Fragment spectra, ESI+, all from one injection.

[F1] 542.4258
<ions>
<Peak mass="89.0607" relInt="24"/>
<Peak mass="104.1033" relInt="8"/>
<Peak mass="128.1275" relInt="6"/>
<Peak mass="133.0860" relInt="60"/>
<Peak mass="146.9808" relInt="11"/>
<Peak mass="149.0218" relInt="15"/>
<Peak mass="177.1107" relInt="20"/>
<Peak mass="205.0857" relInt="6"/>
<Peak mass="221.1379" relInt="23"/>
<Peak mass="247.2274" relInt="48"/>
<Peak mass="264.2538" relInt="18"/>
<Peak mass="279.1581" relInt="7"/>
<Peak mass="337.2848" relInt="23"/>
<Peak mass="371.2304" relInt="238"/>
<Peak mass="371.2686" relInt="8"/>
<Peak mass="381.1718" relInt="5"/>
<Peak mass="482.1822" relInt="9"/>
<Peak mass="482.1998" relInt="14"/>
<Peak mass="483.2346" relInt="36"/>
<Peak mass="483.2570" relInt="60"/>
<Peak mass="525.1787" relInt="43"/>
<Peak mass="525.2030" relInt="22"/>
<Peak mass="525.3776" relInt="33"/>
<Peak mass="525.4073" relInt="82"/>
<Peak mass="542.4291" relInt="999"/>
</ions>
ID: Ion formula C27H60NO9+; adduct and structure open. This scan alone may not settle the call. Retention time: 79 s.

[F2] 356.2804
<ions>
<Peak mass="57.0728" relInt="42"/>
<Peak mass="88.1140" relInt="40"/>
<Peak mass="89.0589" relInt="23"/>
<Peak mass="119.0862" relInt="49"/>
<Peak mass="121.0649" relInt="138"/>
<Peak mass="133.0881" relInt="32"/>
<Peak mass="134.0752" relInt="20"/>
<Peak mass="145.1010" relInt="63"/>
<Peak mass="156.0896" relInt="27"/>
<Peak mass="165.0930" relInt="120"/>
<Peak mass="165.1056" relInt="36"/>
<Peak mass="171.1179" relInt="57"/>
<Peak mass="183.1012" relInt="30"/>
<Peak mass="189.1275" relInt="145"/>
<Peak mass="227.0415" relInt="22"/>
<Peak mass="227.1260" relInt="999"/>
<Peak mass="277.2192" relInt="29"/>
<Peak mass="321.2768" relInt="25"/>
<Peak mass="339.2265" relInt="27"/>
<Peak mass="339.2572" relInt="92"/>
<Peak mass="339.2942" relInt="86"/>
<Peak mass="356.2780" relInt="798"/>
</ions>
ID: Ion formula C20H38NO4+; adduct and structure open. This scan alone may not settle the call. Retention time: 76 s.

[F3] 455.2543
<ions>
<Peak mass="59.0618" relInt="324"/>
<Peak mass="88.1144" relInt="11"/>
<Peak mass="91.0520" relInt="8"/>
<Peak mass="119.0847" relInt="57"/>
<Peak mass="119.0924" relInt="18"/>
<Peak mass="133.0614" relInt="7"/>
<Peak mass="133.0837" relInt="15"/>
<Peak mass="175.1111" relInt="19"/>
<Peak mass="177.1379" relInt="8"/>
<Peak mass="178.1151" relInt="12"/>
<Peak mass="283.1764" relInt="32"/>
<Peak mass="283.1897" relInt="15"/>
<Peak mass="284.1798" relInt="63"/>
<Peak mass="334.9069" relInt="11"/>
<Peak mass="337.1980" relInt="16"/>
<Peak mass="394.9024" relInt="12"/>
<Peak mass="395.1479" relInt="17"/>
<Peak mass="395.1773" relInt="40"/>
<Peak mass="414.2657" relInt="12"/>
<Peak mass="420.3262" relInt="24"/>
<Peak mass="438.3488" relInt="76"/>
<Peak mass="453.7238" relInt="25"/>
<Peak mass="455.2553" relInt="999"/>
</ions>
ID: Tentative composition C26H35N2O5+. Another ion of the same compound would help confirm this. Retention time: 76 s.

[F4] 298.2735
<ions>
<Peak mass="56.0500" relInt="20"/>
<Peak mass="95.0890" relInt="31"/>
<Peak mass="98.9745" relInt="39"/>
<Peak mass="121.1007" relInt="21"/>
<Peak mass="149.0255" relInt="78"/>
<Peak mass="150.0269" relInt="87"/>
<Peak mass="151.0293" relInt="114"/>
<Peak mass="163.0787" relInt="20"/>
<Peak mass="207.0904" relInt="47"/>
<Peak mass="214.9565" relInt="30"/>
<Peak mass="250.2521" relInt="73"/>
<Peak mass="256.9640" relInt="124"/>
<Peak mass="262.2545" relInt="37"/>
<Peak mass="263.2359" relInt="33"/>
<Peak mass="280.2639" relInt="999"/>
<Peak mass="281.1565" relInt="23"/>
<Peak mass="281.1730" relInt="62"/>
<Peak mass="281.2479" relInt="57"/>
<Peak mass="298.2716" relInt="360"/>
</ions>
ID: Likely formula C18H35NO2 ([M+H]+, ion C18H36NO2+). (p = 0.94). Retention time: 81 s.
Peak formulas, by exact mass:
- 250.2521 C17H32N+ (loss of CH4O2)
- 280.2639 C18H34NO+ (loss of H2O)
- 281.2479 C18H33O2+ (loss of NH3)
- 298.2716 C18H36NO2+ precursor

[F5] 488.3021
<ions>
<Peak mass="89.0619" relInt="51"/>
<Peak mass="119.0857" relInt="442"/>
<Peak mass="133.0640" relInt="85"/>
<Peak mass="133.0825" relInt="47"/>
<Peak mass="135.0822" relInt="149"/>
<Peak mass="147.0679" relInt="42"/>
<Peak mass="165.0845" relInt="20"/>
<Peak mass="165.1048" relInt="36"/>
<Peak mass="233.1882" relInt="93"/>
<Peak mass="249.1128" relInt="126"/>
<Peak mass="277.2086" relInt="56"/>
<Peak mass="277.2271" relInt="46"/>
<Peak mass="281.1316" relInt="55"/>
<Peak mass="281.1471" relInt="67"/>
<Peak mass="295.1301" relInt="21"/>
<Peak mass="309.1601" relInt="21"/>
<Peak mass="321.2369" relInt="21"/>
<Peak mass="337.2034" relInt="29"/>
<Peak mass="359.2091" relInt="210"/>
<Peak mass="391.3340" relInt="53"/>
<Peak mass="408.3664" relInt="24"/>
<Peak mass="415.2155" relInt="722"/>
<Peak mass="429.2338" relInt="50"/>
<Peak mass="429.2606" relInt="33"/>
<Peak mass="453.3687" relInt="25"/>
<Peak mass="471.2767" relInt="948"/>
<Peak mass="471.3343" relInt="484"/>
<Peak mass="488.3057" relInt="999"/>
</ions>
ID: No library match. Formula: undetermined. Mass differences fit NH3 to 471.2767. Low-mass fragments fit 119.0857 C9H11+. Retention time: 79 s.

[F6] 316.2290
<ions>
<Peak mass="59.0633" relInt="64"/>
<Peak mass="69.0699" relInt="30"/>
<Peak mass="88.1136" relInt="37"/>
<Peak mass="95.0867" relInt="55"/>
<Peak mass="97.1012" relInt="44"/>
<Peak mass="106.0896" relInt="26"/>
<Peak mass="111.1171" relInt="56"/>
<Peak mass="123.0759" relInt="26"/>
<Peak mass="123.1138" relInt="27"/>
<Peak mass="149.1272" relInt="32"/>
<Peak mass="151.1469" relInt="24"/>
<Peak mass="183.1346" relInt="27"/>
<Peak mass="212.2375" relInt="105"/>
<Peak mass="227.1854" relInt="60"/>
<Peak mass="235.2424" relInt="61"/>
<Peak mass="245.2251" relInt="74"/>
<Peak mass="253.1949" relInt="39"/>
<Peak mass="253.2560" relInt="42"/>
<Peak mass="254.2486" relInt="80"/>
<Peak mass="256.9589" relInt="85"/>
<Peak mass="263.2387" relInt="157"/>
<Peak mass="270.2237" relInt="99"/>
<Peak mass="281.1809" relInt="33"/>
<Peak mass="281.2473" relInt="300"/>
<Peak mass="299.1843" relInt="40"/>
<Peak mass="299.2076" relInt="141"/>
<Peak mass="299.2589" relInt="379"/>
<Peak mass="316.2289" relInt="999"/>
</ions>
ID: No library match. Formula: undetermined. Mass differences fit CH2O2 to 270.2237. Low-mass fragments fit 111.1171 C8H15+, 97.1012 C7H13+, 69.0699 C5H9+. Retention time: 78 s.

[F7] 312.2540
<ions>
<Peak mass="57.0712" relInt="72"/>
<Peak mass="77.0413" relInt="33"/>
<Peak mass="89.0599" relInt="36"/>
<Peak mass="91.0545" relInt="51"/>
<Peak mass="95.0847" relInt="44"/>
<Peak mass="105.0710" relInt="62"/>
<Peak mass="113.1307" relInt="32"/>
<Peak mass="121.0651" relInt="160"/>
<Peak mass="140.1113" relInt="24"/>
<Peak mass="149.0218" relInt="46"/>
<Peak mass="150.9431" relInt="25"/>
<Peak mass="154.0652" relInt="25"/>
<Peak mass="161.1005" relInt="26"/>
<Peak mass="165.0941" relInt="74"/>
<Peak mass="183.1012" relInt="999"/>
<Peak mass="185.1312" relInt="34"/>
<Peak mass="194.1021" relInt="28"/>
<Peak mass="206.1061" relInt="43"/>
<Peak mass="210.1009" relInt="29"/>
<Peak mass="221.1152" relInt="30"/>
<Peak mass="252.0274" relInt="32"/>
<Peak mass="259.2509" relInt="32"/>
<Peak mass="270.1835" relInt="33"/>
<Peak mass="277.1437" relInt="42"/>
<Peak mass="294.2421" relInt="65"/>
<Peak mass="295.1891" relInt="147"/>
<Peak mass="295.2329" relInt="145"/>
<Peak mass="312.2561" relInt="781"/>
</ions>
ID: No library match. Formula candidates: C18H34NO3+ (44% of fragment height). The first would be C18H33NO3 as [M+H]+. Assuming C18H34NO3+: main product ions: 294.2421 C18H32NO2+, 183.1012 C10H15O3+, 121.0651 C8H9O+, 95.0847 C7H11+, 91.0545 C7H7+. Retention time: 78 s.

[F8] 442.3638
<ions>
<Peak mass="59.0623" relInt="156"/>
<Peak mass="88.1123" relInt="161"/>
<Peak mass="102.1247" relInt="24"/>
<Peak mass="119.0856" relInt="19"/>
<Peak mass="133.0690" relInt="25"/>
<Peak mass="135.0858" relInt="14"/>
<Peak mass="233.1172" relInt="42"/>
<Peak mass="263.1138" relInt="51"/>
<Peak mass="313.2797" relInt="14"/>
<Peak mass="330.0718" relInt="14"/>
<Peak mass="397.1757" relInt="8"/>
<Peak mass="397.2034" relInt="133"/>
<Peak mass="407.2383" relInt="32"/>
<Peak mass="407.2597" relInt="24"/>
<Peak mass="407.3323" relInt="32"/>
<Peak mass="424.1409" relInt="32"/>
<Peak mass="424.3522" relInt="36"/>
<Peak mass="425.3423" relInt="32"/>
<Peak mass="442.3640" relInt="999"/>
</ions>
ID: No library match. Formula: undetermined. Mass differences fit H2O to 424.3522. Low-mass fragments fit 119.0856 C9H11+, 88.1123 C5H14N+. Retention time: 79 s.

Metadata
Organism or sample type: Homo sapiens
Strain: HuH-7_Lok
Dose: 200 uM
Genotype: empty vector
Material: cells
Method: positive mode QTOF
Treatment: BSA-oleic acid
Time: 24 hours
Medium: delipidated serum DMEM
Study: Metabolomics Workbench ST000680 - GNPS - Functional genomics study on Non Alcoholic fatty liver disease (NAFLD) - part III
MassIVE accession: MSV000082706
